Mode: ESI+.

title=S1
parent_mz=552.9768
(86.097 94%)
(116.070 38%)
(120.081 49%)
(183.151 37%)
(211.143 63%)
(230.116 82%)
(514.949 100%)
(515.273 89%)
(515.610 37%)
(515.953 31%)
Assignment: Small ions: 120.081 C8H10N+, 116.070 C5H10NO2+, 86.097 C5H12N+. Often a marker: 120.081 (phenylalanine immonium), 86.097 (leucine or isoleucine immonium); isomers are possible. RT = 185 s

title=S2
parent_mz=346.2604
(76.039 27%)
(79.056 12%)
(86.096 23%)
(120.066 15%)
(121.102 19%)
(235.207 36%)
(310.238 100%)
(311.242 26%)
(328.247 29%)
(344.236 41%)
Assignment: Precursor loses H2O to 328.247, 2 H2O to 310.238. Ion formula probably C18H36NO5+. Confidence 0.63. RT = 186 s.
Structure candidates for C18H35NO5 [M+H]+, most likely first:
- Broussonetine D, O=C(CCCCO)CCCCCCCCC1NC(CO)C(O)C1O 0.18
- Broussonetine C, O=C(CCCO)CCCCCCCCCC1NC(CO)C(O)C1O 0.10
- CC1NC(CCC(O)CCCCCCC(O)CC(=O)O)CCC1O 0.06
- none of these 0.66

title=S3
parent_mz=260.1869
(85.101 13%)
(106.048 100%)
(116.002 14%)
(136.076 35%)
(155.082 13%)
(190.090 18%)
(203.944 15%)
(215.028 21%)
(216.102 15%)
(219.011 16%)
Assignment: Small ions: 85.101 C6H13+. RT = 202 s

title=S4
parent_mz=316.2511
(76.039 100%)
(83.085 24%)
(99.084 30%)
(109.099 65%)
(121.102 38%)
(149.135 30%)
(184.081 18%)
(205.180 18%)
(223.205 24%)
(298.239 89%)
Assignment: Precursor loses H2O to 298.239. Ion formula probably C17H34NO4+. Class: Carboxylic acids and derivatives. Confidence 0.80. RT = 228 s

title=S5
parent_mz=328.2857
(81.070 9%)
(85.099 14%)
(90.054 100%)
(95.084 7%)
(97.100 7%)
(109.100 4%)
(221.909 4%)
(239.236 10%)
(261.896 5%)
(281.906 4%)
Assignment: [M+H]+ of C19H37NO3; probably Ala-C16:0, CCCCCCCCCCCCCCCC(=O)NC(C)C(=O)O or a near isomer. Confidence 0.75. RT = 365 s.
Structure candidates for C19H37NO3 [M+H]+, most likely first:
- Ala-C16:0, CCCCCCCCCCCCCCCC(=O)NC(C)C(=O)O 0.43
- none of these 0.57

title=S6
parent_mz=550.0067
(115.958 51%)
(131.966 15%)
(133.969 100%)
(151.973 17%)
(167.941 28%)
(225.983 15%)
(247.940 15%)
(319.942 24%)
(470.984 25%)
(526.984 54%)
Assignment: Reads as inorganic or metal-containing ion. This scan alone may not settle the call. Confidence 0.70. RT = 679 s

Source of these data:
Species named by the depositors: Escherichia coli
Mass spectrometer: maXis 4G
Sample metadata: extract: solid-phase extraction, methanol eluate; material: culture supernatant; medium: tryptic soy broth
Dataset: AMG Bloom Attack
